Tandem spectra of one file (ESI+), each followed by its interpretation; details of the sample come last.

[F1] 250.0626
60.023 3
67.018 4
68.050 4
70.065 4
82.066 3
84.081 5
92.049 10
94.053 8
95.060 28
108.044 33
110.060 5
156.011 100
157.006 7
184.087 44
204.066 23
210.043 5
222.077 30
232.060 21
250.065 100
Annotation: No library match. No formula scored well. Fragments with one fitting formula: 110.060 C6H8NO+, 108.044 C6H6NO+, 95.060 C5H7N2+, 92.049 C6H6N+. Eluted at 141 s.

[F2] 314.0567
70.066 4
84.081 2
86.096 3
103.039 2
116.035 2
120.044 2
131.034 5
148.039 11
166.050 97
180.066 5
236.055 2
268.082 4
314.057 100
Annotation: [M+Na]+ of C13H13N3O3S, probably CC(=O)Nc1ccc(S(=O)(=O)Nc2ccccn2)cc1. Class: Benzene and substituted derivatives. Another ion of the same compound would help confirm this. Eluted at 138 s.
Annotated peaks: 314.057 precursor; 180.066 C9H10NO3+; 166.050 C8H8NO3+; 148.039 C8H6NO2+; 70.066 C4H8N+

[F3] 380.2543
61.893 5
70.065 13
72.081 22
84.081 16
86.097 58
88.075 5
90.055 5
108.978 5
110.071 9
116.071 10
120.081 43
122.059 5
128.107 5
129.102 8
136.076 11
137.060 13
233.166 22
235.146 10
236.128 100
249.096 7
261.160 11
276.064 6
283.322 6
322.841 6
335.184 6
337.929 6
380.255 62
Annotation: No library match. Tentative formulas, best first: C20H34N3O4+, score 0.66. The first would be C20H33N3O4 as [M+H]+. If C20H34N3O4+: assigned ions: 261.160 C15H21N2O2+, 236.128 C13H18NO3+, 233.166 C14H21N2O+, 137.060 C8H9O2+, 136.076 C8H10NO+, 129.102 C6H13N2O+, 128.107 C7H14NO+, 122.059 C7H8NO+, 120.081 C8H10N+, 116.071 C5H10NO2+, 110.071 C5H8N3+, 90.055 C3H8NO2+, 88.075 C4H10NO+, 86.097 C5H12N+, 84.081 C5H10N+, 72.081 C4H10N+, 70.065 C4H8N+. Eluted at 134 s.

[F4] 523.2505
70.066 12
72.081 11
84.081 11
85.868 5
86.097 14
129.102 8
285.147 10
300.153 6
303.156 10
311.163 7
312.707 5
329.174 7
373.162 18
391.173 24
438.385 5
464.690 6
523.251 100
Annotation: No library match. No formula scored well. Fragments with one fitting formula: 129.102 C6H13N2O+, 86.097 C5H12N+, 84.081 C5H10N+, 72.081 C4H10N+, 70.066 C4H8N+. Eluted at 146 s.

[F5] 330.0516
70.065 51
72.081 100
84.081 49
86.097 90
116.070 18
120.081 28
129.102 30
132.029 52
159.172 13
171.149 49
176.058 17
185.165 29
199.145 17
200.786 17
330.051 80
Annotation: Tentative composition C13H13N3NaO4S+. Another ion of the same compound would help confirm this. Eluted at 146 s.

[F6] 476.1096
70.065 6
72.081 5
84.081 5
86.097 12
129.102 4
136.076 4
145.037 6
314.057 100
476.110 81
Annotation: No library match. No formula scored well. Precursor loses C6H10O5 to 314.057. Fragments with one fitting formula: 86.097 C5H12N+, 72.081 C4H10N+, 70.065 C4H8N+. Eluted at 149 s.

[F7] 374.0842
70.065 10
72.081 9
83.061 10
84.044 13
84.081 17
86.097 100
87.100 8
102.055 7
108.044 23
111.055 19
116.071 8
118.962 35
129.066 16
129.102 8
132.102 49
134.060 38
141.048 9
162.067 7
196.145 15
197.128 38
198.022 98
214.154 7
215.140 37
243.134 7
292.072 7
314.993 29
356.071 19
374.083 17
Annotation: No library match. Tentative formulas, best first: C14H20N3O5S2+, score 0.20. Fragments with one fitting formula: 132.102 C6H14NO2+, 129.066 C5H9N2O2+, 116.071 C5H10NO2+, 111.055 C5H7N2O+, 108.044 C6H6NO+, 102.055 C4H8NO2+, 86.097 C5H12N+, 84.081 C5H10N+, 84.044 C4H6NO+, 83.061 C4H7N2+, 72.081 C4H10N+, 70.065 C4H8N+. Eluted at 142 s.

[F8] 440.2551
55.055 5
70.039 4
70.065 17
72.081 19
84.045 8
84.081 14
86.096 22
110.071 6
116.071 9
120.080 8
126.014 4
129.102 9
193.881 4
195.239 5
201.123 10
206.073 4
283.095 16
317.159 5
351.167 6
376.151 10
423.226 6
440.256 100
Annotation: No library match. Tentative formulas, best first: C25H34N3O4+, score 0.25. Fragments with one fitting formula: 129.102 C6H13N2O+, 120.080 C8H10N+, 116.071 C5H10NO2+, 110.071 C5H8N3+, 86.096 C5H12N+, 84.081 C5H10N+, 84.045 C4H6NO+, 72.081 C4H10N+, 70.065 C4H8N+. Eluted at 150 s.

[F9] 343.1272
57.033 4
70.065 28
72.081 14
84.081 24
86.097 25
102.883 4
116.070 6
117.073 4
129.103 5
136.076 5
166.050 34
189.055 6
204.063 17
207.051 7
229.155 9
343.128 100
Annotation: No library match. No formula scored well. Fragments with one fitting formula: 136.076 C8H10NO+, 116.070 C5H10NO2+, 86.097 C5H12N+, 84.081 C5H10N+, 72.081 C4H10N+, 70.065 C4H8N+. Eluted at 150 s.

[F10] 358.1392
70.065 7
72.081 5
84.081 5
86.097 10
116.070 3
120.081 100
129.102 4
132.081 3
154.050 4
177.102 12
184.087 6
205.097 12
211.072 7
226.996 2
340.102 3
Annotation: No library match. Tentative formulas, best first: C18H20N3O5+, score 0.88. The first would be C18H19N3O5 as [M+H]+. If C18H20N3O5+: fragment formulas: 211.072 C9H11N2O4+, 205.097 C11H13N2O2+, 184.087 C11H10N3+, 177.102 C10H13N2O+, 120.081 C8H10N+, 86.097 C5H12N+, 84.081 C5H10N+, 72.081 C4H10N+, 70.065 C4H8N+. Eluted at 145 s.

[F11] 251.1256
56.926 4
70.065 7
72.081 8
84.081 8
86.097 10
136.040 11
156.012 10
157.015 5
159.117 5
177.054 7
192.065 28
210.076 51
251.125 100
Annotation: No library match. No formula scored well. Fragments with one fitting formula: 86.097 C5H12N+, 84.081 C5H10N+, 72.081 C4H10N+, 70.065 C4H8N+. Eluted at 149 s.

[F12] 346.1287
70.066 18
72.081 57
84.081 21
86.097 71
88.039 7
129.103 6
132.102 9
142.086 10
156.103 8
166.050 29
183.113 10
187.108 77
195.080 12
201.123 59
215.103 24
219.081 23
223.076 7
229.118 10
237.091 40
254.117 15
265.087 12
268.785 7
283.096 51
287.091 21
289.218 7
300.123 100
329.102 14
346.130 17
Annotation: Ion C18H20NO6+, likely [M+H]+ of C18H19NO6; structure open. This scan alone may not settle the call. Eluted at 128 s.
Annotated peaks: 346.130 precursor; 329.102 C18H17O6+ (loss of NH3); 300.123 C17H18NO4+ (loss of CH2O2); 287.091 C16H15O5+ (loss of C2H5NO); 283.096 C17H15O4+ (loss of CH5NO2); 265.087 C17H13O3+ (loss of CH7NO3); 254.117 C16H16NO2+ (loss of C2H4O4); 237.091 C16H13O2+; 223.076 C15H11O2+; 219.081 C16H11O+; 195.080 C14H11O+; 166.050 C8H8NO3+; 156.103 C8H14NO2+; 142.086 C7H12NO2+; 132.102 C6H14NO2+; 88.039 C3H6NO2+; 86.097 C5H12N+; 84.081 C5H10N+; 72.081 C4H10N+; 70.066 C4H8N+

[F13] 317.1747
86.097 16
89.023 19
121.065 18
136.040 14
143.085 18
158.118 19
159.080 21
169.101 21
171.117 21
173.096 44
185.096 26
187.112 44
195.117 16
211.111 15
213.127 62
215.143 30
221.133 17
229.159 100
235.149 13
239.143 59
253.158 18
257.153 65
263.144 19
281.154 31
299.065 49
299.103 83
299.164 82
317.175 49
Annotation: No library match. No formula scored well. Precursor loses H2O to 299.164, 2 H2O to 281.154, C2H4O2 to 257.153, C6H10O4 to 171.117. Fragments with one fitting formula: 171.117 C13H15+, 169.101 C13H13+, 158.118 C8H16NO2+, 143.085 C11H11+, 121.065 C8H9O+, 89.023 C3H5O3+, 86.097 C5H12N+. Eluted at 141 s.

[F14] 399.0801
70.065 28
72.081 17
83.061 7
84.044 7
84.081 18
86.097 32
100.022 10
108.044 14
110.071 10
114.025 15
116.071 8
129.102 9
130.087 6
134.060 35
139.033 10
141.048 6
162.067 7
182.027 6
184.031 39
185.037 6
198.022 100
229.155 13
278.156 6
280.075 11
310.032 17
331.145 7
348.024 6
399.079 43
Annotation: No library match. No formula scored well. Fragments with one fitting formula: 130.087 C6H12NO2+, 116.071 C5H10NO2+, 110.071 C5H8N3+, 108.044 C6H6NO+, 86.097 C5H12N+, 84.081 C5H10N+, 84.044 C4H6NO+, 83.061 C4H7N2+, 72.081 C4H10N+, 70.065 C4H8N+. Eluted at 135 s.

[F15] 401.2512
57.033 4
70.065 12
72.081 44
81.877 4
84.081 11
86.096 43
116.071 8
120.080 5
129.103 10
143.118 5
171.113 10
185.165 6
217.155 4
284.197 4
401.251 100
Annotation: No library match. No formula scored well. Fragments with one fitting formula: 171.113 C8H15N2O2+, 143.118 C7H15N2O+, 129.103 C6H13N2O+, 116.071 C5H10NO2+, 86.096 C5H12N+, 84.081 C5H10N+, 72.081 C4H10N+, 70.065 C4H8N+. Eluted at 150 s.

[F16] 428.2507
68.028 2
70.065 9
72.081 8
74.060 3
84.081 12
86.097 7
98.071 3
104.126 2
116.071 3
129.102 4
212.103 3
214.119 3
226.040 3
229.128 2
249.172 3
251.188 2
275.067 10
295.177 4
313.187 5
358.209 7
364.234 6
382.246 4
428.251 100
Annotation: Ion C19H34N5O6+, likely [M+H]+ of C19H33N5O6; structure open. Class: Carboxylic acids and derivatives. This scan alone may not settle the call. Eluted at 132 s.
Annotated peaks: 428.251 precursor; 382.246 C18H32N5O4+ (loss of CH2O2); 364.234 C18H30N5O3+ (loss of CH2O2 + H2O); 358.209 C15H28N5O5+ (loss of C4H6O); 313.187 C14H25N4O4+; 295.177 C14H23N4O3+; 249.172 C15H23NO2+•; 214.119 C9H16N3O3+; 212.103 C9H14N3O3+; 129.102 C6H13N2O+; 116.071 C5H10NO2+; 98.071 C4H8N3+; 86.097 C5H12N+; 84.081 C5H10N+; 74.060 C3H8NO+; 72.081 C4H10N+; 70.065 C4H8N+

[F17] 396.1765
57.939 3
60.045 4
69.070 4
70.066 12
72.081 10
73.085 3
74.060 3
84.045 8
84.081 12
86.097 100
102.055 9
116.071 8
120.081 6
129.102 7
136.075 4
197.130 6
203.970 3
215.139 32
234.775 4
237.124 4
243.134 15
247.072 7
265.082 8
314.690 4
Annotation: Tentative composition C18H26N3O7+. Eluted at 135 s.
Annotated peaks: 265.082 C12H13N2O5+; 247.072 C12H11N2O4+; 243.134 C11H19N2O4+; 215.139 C10H19N2O3+; 136.075 C8H10NO+; 129.102 C6H13N2O+; 120.081 C8H10N+; 116.071 C5H10NO2+; 102.055 C4H8NO2+; 86.097 C5H12N+; 84.081 C5H10N+; 84.045 C4H6NO+; 72.081 C4H10N+; 70.066 C4H8N+; 69.070 C5H9+

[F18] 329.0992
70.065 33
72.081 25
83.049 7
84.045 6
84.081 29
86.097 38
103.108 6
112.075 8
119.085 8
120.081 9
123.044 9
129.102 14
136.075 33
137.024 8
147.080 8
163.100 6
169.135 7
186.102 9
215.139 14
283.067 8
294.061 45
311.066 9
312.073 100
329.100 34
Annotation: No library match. Tentative formulas, best first: C14H21N2O3S2+, score 0.37. Precursor loses NH3 to 312.073. Fragments with one fitting formula: 136.075 C8H10NO+, 129.102 C6H13N2O+, 123.044 C7H7O2+, 120.081 C8H10N+, 119.085 C9H11+, 86.097 C5H12N+, 84.081 C5H10N+, 84.045 C4H6NO+, 83.049 C5H7O+, 72.081 C4H10N+, 70.065 C4H8N+. Eluted at 138 s.

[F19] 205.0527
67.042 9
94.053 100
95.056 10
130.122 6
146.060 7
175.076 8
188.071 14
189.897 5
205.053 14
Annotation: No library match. Tentative formulas, best first: C11H10ClN2+, score 0.31. Eluted at 130 s.

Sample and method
Organism: Homo sapiens
Acquired on: Q Exactive
This injection: material: feces; time: 14 days after diet start; clinical group: rheumatoid arthritis; treatment: Rox diet
Data set: Pilot Data - Human Rheumatoid arthritis
Tags: blood serum, blood plasma, fecal, human, metabolomics
